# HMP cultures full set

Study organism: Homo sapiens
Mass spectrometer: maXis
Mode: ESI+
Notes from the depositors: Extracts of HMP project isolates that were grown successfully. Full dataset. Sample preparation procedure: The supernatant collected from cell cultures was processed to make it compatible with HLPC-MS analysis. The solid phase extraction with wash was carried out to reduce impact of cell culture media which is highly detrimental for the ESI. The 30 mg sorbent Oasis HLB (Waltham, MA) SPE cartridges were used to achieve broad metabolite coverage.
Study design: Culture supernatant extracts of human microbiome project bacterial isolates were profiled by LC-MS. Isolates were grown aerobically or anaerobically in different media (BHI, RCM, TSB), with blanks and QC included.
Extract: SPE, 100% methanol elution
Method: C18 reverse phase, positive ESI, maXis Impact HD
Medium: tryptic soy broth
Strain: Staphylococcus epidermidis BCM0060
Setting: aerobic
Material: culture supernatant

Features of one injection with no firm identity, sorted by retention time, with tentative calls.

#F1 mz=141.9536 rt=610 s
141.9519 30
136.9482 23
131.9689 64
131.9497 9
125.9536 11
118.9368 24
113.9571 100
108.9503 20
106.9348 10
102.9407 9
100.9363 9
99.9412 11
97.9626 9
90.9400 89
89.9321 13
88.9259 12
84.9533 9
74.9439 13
Likely inorganic or metal-containing ion. Confidence 0.80.

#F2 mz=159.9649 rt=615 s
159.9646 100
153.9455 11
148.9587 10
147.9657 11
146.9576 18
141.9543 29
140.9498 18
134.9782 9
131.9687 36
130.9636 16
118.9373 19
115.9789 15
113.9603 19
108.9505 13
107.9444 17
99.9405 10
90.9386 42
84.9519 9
Likely inorganic or metal-containing ion. This scan alone may not settle the call. Confidence 0.68.

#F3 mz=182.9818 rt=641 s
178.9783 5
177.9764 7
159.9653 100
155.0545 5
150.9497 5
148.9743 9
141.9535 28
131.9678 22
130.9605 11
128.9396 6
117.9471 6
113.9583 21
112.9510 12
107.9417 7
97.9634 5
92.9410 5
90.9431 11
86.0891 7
Likely inorganic or metal-containing ion. Confidence 0.80.

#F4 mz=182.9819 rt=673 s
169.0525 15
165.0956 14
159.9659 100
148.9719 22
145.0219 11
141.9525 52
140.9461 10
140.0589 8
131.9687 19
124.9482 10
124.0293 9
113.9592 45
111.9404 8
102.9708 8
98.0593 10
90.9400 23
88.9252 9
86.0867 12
Likely inorganic or metal-containing ion. This scan alone may not settle the call. Confidence 0.76.

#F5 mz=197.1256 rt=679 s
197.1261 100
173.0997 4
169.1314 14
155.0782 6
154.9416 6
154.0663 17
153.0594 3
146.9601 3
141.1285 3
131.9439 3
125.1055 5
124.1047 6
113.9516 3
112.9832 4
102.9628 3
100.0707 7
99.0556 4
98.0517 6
Neutral losses: CO to 169.1314, C3H6 to 155.0782. No confident formula. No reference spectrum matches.

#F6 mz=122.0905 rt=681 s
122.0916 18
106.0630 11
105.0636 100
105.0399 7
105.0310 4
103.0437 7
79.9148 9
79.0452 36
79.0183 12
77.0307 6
Neutral losses: NH3 to 105.0636. No confident formula. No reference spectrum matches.

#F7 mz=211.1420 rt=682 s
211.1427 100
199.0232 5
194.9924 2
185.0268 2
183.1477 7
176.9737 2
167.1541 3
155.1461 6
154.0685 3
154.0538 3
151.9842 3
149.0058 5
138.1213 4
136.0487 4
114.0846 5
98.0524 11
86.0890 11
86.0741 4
Neutral losses: CO to 183.1477. Small ions: 167.1541 C10H19N2+. No confident formula. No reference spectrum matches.

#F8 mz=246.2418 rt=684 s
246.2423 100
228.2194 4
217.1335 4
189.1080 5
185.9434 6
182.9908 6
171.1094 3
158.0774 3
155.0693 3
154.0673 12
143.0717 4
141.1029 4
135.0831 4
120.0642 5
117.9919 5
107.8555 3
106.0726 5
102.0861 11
Ion formula C14H32NO2+; adduct and structure open. This scan alone may not settle the call.

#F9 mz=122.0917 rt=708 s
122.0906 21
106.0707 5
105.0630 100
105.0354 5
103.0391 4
Ion formula probably C3H12N3O2+. This scan alone may not settle the call.

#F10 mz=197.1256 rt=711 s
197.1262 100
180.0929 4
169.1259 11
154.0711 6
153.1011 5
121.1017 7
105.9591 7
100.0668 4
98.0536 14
Ion formula probably C8H18N2NaO2+. This scan alone may not settle the call.

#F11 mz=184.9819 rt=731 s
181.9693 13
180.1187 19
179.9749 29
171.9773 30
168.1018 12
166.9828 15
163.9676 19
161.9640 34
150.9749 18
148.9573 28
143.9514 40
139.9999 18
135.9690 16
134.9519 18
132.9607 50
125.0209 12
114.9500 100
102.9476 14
Likely inorganic or metal-containing ion. This scan alone may not settle the call. Confidence 0.76.

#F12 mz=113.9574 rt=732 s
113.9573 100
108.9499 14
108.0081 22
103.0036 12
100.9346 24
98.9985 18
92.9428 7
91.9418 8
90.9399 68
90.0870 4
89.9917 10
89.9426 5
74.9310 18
Likely inorganic or metal-containing ion. Confidence 0.80.

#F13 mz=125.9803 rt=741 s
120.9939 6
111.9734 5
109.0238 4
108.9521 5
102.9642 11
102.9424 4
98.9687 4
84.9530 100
Likely inorganic or metal-containing ion. This scan alone may not settle the call. Confidence 0.76.

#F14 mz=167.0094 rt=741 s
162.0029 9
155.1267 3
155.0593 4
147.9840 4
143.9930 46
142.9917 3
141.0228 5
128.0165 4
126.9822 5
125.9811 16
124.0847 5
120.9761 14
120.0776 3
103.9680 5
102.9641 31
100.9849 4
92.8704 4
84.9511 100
Likely inorganic or metal-containing ion. Confidence 0.80.

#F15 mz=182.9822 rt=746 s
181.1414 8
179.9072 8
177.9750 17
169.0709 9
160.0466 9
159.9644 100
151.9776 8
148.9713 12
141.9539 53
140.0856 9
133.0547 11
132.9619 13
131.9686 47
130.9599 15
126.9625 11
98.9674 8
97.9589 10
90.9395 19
Likely inorganic or metal-containing ion. This scan alone may not settle the call. Confidence 0.66.

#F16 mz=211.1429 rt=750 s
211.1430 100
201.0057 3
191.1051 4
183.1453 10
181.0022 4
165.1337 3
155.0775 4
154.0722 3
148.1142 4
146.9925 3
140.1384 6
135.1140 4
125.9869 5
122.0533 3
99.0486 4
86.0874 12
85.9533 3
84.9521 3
Ion formula probably C11H19N2O2+. This scan alone may not settle the call.

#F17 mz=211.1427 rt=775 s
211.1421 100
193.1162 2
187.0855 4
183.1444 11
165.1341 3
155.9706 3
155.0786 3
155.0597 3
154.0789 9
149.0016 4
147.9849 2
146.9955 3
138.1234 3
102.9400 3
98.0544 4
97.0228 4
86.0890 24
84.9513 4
Ion formula C11H19N2O2+; adduct and structure open. This scan alone may not settle the call.
